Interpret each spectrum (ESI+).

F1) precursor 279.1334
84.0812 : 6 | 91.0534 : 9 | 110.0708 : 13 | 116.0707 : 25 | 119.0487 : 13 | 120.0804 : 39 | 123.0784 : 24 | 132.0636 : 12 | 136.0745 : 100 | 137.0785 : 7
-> [M+H]+ of C14H18N2O4; a weak lead is tyrosyl-proline, NC(Cc1ccc(O)cc1)C(=O)N1CCCC1C(=O)O or something close to it. Class: Carboxylic acids and derivatives. Confidence 0.64. tR 3.2 min.
Peak assignments: 136.0745 C8H10NO+; 120.0804 C8H10N+; 119.0487 C8H7O+; 116.0707 C5H10NO2+; 91.0534 C7H7+; 84.0812 C5H10N+
Possible structures for C14H18N2O4 [M+H]+ (probability): tyrosyl-proline, NC(Cc1ccc(O)cc1)C(=O)N1CCCC1C(=O)O 0.64; NC(Cc1ccccc1)C(=O)N1CC(O)CC1C(=O)O 0.04; something else 0.32

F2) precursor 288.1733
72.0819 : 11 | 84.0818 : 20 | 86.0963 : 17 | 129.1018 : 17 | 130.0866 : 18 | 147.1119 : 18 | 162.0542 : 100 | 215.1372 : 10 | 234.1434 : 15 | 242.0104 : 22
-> Fragments with one fitting formula: 147.1119 C6H15N2O2+, 130.0866 C6H12NO2+, 86.0963 C5H12N+. Possible markers: 86.0963 (leucine or isoleucine immonium). tR 3.2 min.

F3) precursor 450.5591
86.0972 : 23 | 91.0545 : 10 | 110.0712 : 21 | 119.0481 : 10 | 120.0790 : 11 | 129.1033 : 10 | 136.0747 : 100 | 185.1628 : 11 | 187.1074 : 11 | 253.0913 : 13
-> Fragments with one fitting formula: 91.0545 C7H7+, 86.0972 C5H12N+. Possible markers: 86.0972 (leucine or isoleucine immonium). tR 3.7 min.

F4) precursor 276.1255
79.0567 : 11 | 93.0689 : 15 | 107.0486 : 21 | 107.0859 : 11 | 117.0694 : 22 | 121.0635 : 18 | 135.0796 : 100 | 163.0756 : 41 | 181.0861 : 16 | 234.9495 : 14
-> Best ion formula, uncertain: C12H22NO4S+. Confidence 0.66. tR 3.7 min.
Peak assignments: 181.0861 C10H13O3+; 163.0756 C10H11O2+; 135.0796 C9H11O+; 121.0635 C8H9O+; 117.0694 C9H9+; 107.0859 C8H11+; 107.0486 C7H7O+; 93.0689 C7H9+

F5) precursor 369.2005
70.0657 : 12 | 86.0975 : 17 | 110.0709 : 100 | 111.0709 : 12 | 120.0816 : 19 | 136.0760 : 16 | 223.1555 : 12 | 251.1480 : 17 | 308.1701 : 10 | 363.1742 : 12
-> Fragments with one fitting formula: 136.0760 C8H10NO+, 70.0657 C4H8N+. Possible markers: 136.0760 (tyrosine immonium). tR 3.8 min.

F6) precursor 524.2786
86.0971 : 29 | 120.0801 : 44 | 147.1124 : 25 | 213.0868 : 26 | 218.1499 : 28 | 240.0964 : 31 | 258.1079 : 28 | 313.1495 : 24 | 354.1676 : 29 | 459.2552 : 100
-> Fragments with one fitting formula: 120.0801 C8H10N+, 86.0971 C5H12N+. Possible markers: 120.0801 (phenylalanine immonium), 86.0971 (leucine or isoleucine immonium). tR 3.8 min.

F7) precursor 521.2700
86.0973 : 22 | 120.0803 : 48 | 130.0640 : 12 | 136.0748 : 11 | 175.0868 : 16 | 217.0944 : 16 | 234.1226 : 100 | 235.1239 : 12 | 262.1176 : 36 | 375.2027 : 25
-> Ion C24H37N6O7+, likely [M+H]+ of C24H36N6O7; structure open. Class: Polypeptides. Confidence 0.88. tR 3.9 min.
Peak assignments: 375.2027 C19H27N4O4+; 262.1176 C13H16N3O3+; 234.1226 C12H16N3O2+; 175.0868 C10H11N2O+; 136.0748 C8H10NO+; 130.0640 C9H8N+; 120.0803 C8H10N+

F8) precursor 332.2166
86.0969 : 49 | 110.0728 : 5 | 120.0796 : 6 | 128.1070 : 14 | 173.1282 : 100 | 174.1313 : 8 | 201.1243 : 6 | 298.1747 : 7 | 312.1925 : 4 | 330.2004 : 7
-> [M+H]+ of C15H29N3O5; a weak lead is Ser-Ile-Leu, CCC(C)C(NC(=O)C(N)CO)C(=O)NC(CC(C)C)C(=O)O or something close to it. Class: Carboxylic acids and derivatives. Confidence 0.51. tR 3.9 min.
Peak assignments: 298.1747 C14H24N3O4+; 173.1282 C8H17N2O2+; 128.1070 C7H14NO+; 120.0796 C8H10N+; 86.0969 C5H12N+
Possible structures for C15H29N3O5 [M+H]+ (probability): Ser-Ile-Ile, CCC(C)C(NC(=O)C(NC(=O)C(N)CO)C(C)CC)C(=O)O 0.16; Ser-Ile-Leu, CCC(C)C(NC(=O)C(N)CO)C(=O)NC(CC(C)C)C(=O)O 0.10; Ser-Leu-Leu, CC(C)CC(NC(=O)C(CC(C)C)NC(=O)C(N)CO)C(=O)O 0.04; Ser-Leu-Ile, CCC(C)C(NC(=O)C(CC(C)C)NC(=O)C(N)CO)C(=O)O 0.04; something else 0.66

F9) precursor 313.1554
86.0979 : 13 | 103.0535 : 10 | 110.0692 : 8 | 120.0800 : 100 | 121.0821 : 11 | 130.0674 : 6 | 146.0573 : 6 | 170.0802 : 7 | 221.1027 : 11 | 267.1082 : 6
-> Likely Phe-Phe, NC(Cc1ccccc1)C(=O)NC(Cc1ccccc1)C(=O)O or a close isomer (C18H20N2O3, [M+H]+). Class: Carboxylic acids and derivatives. Confidence 0.84. tR 4.0 min.
Peak assignments: 221.1027 C12H15NO3+•; 170.0802 C8H12NO3+; 120.0800 C8H10N+; 103.0535 C8H7+
Possible structures for C18H20N2O3 [M+H]+ (probability): Phe-Phe, NC(Cc1ccccc1)C(=O)NC(Cc1ccccc1)C(=O)O 0.84; something else 0.16

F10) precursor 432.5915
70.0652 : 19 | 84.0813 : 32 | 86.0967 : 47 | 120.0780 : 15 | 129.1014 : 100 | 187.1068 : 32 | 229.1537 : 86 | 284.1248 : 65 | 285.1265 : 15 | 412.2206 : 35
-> Fragments with one fitting formula: 86.0967 C5H12N+, 84.0813 C5H10N+, 70.0652 C4H8N+. Possible markers: 86.0967 (leucine or isoleucine immonium), 84.0813 (lysine or pipecolate immonium), 70.0652 (proline immonium). tR 4.0 min.

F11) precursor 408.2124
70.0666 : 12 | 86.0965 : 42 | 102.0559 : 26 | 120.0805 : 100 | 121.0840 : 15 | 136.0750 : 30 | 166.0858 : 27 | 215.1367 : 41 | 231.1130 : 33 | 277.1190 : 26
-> Ion C20H30N3O6+, likely [M+H]+ of C20H29N3O6; structure open. Confidence 0.98. tR 4.1 min.
Peak assignments: 231.1130 C13H15N2O2+; 215.1367 C10H19N2O3+; 166.0858 C9H12NO2+; 136.0750 C8H10NO+; 120.0805 C8H10N+; 86.0965 C5H12N+
Possible structures for C20H29N3O6 [M+H]+ (probability): Ile-Glu-Phe, CCC(C)C(N)C(=O)NC(CCC(=O)O)C(=O)NC(Cc1ccccc1)C(=O)O 0.17; Leu-Glu-Phe, CC(C)CC(N)C(=O)NC(CCC(=O)O)C(=O)NC(Cc1ccccc1)C(=O)O 0.13; something else 0.70

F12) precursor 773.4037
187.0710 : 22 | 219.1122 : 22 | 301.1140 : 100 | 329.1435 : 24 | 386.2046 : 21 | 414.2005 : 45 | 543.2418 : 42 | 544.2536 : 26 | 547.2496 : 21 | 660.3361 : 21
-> No annotation. tR 4.2 min.

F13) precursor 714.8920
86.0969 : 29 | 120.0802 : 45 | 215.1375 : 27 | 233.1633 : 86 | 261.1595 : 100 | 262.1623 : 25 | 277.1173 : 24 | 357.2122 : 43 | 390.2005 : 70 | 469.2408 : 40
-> Fragments with one fitting formula: 120.0802 C8H10N+, 86.0969 C5H12N+. Possible markers: 120.0802 (phenylalanine immonium), 86.0969 (leucine or isoleucine immonium). tR 4.3 min.

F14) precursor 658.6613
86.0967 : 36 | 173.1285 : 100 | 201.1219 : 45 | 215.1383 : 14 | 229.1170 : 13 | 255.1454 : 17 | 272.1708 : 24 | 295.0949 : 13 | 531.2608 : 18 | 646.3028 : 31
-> Fragments with one fitting formula: 86.0967 C5H12N+. Possible markers: 86.0967 (leucine or isoleucine immonium). tR 4.4 min.

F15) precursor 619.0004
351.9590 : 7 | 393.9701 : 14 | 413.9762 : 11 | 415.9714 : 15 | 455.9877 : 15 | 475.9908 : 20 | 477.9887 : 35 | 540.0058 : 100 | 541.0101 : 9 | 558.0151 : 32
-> No annotation. tR 4.5 min.

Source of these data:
Organism or sample type: Mus musculus
Mass spectrometer: maXis
Study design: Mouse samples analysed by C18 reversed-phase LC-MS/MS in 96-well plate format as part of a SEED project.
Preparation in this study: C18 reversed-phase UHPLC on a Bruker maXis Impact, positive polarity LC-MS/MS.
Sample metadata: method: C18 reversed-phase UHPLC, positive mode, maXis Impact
Data set: SEED - select analysis files
Tags: SEED
MassIVE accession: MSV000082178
